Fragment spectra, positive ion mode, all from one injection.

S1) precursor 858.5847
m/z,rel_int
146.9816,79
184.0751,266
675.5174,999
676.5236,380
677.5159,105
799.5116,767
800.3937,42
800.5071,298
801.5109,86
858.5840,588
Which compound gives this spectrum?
Ion C46H85NO11P+, likely [M+H]+ of C46H84NO11P; structure open. This scan alone may not settle the call. tR 7.2 min.
Fragment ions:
m/z 675.5174 C41H71O7+
m/z 799.5116 C43H76O11P+
m/z 800.5071 C42H75NO11P+
m/z 858.5840 precursor

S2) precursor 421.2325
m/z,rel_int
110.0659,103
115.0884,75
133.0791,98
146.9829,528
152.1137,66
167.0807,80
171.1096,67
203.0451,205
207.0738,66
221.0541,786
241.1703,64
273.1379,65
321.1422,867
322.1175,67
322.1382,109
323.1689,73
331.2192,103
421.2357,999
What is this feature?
No confident formula. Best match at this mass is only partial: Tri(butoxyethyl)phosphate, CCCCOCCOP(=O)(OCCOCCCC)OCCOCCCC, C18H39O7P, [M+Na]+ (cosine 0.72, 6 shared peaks). tR 3.3 min.

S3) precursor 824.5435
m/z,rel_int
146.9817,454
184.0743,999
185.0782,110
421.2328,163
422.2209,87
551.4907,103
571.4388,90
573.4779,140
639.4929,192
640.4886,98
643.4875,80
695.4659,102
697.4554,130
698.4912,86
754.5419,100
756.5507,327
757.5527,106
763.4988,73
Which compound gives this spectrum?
Ion formula probably C45H79NO10P+. tR 8.2 min.
Fragment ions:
m/z 571.4388 C36H59O5+
m/z 697.4554 C42H66O6P+

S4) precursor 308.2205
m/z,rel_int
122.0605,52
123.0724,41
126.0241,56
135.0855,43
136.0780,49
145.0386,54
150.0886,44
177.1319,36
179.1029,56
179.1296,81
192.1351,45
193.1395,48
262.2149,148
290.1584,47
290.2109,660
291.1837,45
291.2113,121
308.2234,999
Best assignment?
Ion C18H30NO3+, likely [M+H]+ of C18H29NO3; structure open. This scan alone may not settle the call. tR 4.0 min.
Fragment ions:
m/z 122.0605 C7H8NO+
m/z 262.2149 C17H28NO+
m/z 290.2109 C18H28NO2+
m/z 308.2234 precursor

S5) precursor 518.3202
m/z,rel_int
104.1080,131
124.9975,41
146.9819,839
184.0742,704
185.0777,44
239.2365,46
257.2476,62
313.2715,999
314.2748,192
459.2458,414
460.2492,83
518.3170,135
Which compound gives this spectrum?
Tentatively the lipid LPC 16:0 (C24H50NO7P, [M+Na]+). tR 5.8 min.
Fragment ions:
m/z 104.1080 C5H14NO+
m/z 146.9819 C2H5NaO4P+
m/z 239.2365 C16H31O+
m/z 257.2476 C16H33O2+
m/z 313.2715 C19H37O3+
m/z 459.2458 C21H41NaO7P+
m/z 518.3170 precursor

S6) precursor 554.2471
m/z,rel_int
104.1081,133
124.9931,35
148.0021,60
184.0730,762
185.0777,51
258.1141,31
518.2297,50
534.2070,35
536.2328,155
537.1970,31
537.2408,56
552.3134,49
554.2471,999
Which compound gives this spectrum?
Tentative formulas, best first: C25H42NNaO9P+ 0.30. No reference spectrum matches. tR 4.4 min.

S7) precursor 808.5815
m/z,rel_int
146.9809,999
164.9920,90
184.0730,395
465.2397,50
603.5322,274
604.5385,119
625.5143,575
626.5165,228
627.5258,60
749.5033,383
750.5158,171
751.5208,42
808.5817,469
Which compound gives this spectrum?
The ion is C44H84NNaO8P+. Class: Glycerophospholipids. tR 8.5 min.
Fragment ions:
m/z 146.9809 C2H5NaO4P+
m/z 164.9920 C2H7NaO5P+
m/z 465.2397 C23H39NaO6P+
m/z 749.5033 C41H75NaO8P+
m/z 808.5817 precursor

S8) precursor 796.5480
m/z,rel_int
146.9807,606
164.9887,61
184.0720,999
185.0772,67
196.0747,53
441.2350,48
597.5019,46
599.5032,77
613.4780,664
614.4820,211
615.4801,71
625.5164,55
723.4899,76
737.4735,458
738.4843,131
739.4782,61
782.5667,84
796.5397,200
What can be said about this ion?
Ion formula probably C42H80NNaO9P+. tR 8.0 min.
Fragment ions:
m/z 146.9807 C2H5NaO4P+
m/z 196.0747 C13H10NO+
m/z 737.4735 C39H71NaO9P+
m/z 796.5397 precursor

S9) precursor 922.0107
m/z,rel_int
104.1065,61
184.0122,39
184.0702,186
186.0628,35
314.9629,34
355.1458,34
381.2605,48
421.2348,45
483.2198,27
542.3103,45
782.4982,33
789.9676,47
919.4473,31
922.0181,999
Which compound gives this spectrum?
Mass differences fit C5H8O4 to 789.9676. Small ions: 104.1065 C5H14NO+. Often a marker: 104.1065 (choline); isomers are possible. No confident formula. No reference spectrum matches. tR 5.7 min.

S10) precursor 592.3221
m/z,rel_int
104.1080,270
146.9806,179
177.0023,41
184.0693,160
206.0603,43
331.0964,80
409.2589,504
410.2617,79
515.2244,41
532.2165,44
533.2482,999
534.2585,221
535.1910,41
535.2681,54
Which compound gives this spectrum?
Tentatively the lipid LPC 18:1;O3 (C26H52NO10P, [M+Na]+). This ion alone may not settle the call. tR 3.9 min.
Fragment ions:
m/z 104.1080 C5H14NO+
m/z 146.9806 C2H5NaO4P+
m/z 177.0023 C5H5O7+
m/z 206.0603 C14H8NO+
m/z 533.2482 C23H43NaO10P+

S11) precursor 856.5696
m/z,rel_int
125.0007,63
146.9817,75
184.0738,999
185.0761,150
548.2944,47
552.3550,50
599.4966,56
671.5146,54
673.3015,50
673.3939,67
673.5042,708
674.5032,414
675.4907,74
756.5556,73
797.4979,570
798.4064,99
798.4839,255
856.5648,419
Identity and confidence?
Ion formula probably C44H84NNaO11P+. tR 6.9 min.
Fragment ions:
m/z 146.9817 C2H5NaO4P+
m/z 552.3550 C30H50NO8+
m/z 797.4979 C41H75NaO11P+
m/z 798.4839 C40H74NNaO11P+
m/z 856.5648 precursor

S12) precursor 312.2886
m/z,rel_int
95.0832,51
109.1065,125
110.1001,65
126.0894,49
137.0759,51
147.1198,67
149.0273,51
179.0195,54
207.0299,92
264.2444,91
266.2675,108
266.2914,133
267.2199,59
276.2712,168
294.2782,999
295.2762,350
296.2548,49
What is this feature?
Ion C19H38NO2+, likely [M+H]+ of C19H37NO2; structure open. tR 5.3 min.
Fragment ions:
m/z 294.2782 C19H36NO+

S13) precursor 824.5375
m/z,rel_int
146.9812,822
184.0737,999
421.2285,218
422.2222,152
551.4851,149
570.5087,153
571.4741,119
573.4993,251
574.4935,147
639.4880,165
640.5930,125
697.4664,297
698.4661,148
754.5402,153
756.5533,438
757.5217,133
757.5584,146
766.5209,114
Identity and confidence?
Ion formula probably C45H79NO10P+. tR 8.5 min.
Fragment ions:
m/z 551.4851 C38H63O2+
m/z 570.5087 C34H68NO5+
m/z 571.4741 C37H63O4+
m/z 639.4880 C41H68O3P+

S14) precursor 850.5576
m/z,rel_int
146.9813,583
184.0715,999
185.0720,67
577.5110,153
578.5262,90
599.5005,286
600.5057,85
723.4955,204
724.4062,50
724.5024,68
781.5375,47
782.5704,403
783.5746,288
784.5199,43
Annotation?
Tentatively the lipid PS 41:6 (C47H80NO10P, [M+H]+). This scan alone may not settle the call. tR 7.9 min.
Fragment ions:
m/z 599.5005 C39H67O4+
m/z 723.4955 C41H72O8P+
m/z 781.5375 C44H78O9P+
m/z 784.5199 C46H75NO7P+

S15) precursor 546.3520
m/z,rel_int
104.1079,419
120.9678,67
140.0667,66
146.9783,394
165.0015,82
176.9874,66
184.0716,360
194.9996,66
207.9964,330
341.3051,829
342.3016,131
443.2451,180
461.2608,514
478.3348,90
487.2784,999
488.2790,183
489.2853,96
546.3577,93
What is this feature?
Probably LPC 18:0, C26H54NO7P, as [M+Na]+. tR 6.6 min.
Fragment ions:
m/z 104.1079 C5H14NO+
m/z 120.9678 C2H2O4P+
m/z 140.0667 C5H11NNaO2+
m/z 207.9964 C3H8NNaO6P+
m/z 341.3051 C21H41O3+
m/z 342.3016 C20H40NO3+
m/z 461.2608 C21H43NaO7P+
m/z 487.2784 C23H45NaO7P+
m/z 546.3577 precursor

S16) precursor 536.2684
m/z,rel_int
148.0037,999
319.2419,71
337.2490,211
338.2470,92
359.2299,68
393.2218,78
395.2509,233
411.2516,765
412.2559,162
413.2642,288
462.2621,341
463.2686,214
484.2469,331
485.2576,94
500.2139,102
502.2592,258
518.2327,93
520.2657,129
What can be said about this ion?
Ion C26H43NNaO7S+, likely [M+Na]+ of C26H43NO7S; structure open. Class: Steroids and steroid derivatives. This scan alone may not settle the call. tR 4.2 min.
Fragment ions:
m/z 413.2642 C24H38NaO4+
m/z 462.2621 C24H41NNaO4S+
m/z 485.2576 C25H41O7S+
Structure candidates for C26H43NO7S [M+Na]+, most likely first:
0.10 7-oxo-taurodeoxycholate, CC(CCC(=O)NCCS(=O)(=O)O)C1CCC2C3C(=O)CC4CC(O)CCC4(C)C3CC(O)C12C
0.03 CC(CCC(=O)NCCS(=O)(=O)O)C1CCC2C3C(O)C(O)C4CC(=O)CCC4(C)C3CCC12C (in silico)
0.87 other

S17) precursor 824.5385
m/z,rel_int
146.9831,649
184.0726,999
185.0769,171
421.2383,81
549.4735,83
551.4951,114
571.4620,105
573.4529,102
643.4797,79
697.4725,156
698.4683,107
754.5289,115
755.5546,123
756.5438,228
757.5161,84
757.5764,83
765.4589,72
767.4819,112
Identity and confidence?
Ion formula probably C45H79NO10P+. tR 8.2 min.
Fragment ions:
m/z 146.9831 C4H4O4P+
m/z 573.4529 C36H61O5+
m/z 698.4683 C38H69NO8P+
m/z 767.4819 C42H72O10P+

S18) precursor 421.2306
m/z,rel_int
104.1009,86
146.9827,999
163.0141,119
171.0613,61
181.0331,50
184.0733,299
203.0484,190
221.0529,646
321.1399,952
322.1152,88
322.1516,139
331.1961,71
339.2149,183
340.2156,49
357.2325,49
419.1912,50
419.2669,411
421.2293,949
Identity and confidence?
Likely Tri(butoxyethyl)phosphate, CCCCOCCOP(=O)(OCCOCCCC)OCCOCCCC or a close isomer (C18H39O7P, [M+Na]+). Class: Organic phosphoric acids and derivatives. tR 6.5 min.
Fragment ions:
m/z 171.0613 C6H12NaO4+
m/z 221.0529 C6H15NaO5P+
m/z 421.2293 precursor
Structure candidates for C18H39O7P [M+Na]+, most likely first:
0.49 Tri(butoxyethyl)phosphate, CCCCOCCOP(=O)(OCCOCCCC)OCCOCCCC
0.12 tris[2-(2-methylpropoxy)ethyl] phosphate, CC(C)COCCOP(=O)(OCCOCC(C)C)OCCOCC(C)C
0.07 tris[2-[(2-methylpropan-2-yl)oxy]ethyl] phosphate, CC(C)(C)OCCOP(=O)(OCCOC(C)(C)C)OCCOC(C)(C)C
0.32 other

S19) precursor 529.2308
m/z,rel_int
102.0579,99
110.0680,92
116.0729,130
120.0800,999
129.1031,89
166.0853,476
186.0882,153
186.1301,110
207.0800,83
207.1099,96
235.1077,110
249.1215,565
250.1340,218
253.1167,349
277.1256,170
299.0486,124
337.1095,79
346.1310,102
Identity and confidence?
Small ions: 129.1031 C6H13N2O+. No confident formula. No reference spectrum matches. tR 3.0 min.

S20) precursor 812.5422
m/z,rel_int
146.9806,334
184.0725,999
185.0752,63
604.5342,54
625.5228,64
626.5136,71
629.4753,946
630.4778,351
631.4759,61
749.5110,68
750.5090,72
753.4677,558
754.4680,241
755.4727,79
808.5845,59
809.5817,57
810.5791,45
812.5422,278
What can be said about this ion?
Ion formula probably C42H80NNaO10P+. Class: Glycerophospholipids. tR 7.6 min.
Fragment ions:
m/z 146.9806 C2H5NaO4P+
m/z 753.4677 C39H71NaO10P+
m/z 812.5422 precursor

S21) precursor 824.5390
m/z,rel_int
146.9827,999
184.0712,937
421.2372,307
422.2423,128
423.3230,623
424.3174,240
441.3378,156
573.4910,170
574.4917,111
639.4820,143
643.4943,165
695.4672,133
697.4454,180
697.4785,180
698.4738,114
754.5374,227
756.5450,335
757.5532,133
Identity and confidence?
Ion formula probably C45H79NO10P+. tR 8.0 min.
Fragment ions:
m/z 146.9827 C4H4O4P+
m/z 697.4454 C38H66O9P+
m/z 697.4785 C39H70O8P+
m/z 698.4738 C38H69NO8P+
m/z 754.5374 C42H77NO8P+

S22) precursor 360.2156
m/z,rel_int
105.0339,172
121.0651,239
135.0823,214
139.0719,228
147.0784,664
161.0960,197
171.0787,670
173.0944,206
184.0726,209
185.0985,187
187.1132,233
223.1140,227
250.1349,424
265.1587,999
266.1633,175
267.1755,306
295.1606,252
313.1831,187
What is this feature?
No confident formula. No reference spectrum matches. tR 3.4 min.

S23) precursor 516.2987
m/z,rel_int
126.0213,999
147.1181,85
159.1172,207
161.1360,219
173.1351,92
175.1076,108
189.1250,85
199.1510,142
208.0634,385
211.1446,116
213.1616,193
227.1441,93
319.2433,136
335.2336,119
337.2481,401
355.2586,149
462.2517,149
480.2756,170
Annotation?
[M+H]+ of C26H45NO7S; a weak lead is taurohyocholic acid, CC(CCC(=O)NCCS(=O)(=O)O)C1CCC2C3C(O)C(O)C4CC(O)CCC4(C)C3CCC12C or something close to it. Class: Steroids and steroid derivatives. tR 4.2 min.
Fragment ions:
m/z 126.0213 C2H8NO3S+
m/z 159.1172 C12H15+
m/z 161.1360 C9H21S+
m/z 173.1351 C10H21S+
m/z 199.1510 C12H23S+
m/z 208.0634 C7H14NO4S+
m/z 213.1616 C16H21+
m/z 335.2336 C24H31O+
m/z 462.2517 C22H40NO7S+
m/z 480.2756 C26H42NO5S+
Structure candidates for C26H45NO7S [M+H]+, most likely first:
0.26 taurohyocholic acid, CC(CCC(=O)NCCS(=O)(=O)O)C1CCC2C3C(O)C(O)C4CC(O)CCC4(C)C3CCC12C
0.06 CC(CCC(=O)NCCS(=O)(=O)O)C1CCC2C3(O)CCC4CC(O)CCC4(C)C3CC(O)C12C
0.68 other

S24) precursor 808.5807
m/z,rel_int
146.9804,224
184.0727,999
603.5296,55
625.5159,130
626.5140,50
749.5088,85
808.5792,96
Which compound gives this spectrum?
Probably PC 38:5, C46H82NO8P, as [M+H]+. This scan alone may not settle the call. tR 7.3 min.
Fragment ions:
m/z 749.5088 C43H74O8P+
m/z 808.5792 precursor

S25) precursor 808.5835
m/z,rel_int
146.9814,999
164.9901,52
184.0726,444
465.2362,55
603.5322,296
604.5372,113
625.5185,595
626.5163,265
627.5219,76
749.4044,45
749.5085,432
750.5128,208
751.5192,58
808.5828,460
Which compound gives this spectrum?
The ion is C44H84NNaO8P+. Class: Glycerophospholipids. tR 8.1 min.
Fragment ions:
m/z 146.9814 C2H5NaO4P+
m/z 465.2362 C23H39NaO6P+
m/z 749.5085 C41H75NaO8P+
m/z 751.5192 C41H77NaO8P+
m/z 808.5828 precursor

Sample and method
Source given for the study: animalia
Mass spectrometer: maXis
Preparation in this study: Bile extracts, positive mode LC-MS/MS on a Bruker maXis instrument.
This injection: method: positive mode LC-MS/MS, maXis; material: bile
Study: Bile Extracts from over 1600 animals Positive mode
Keywords: Bile Acids, Animals, Bile Salts
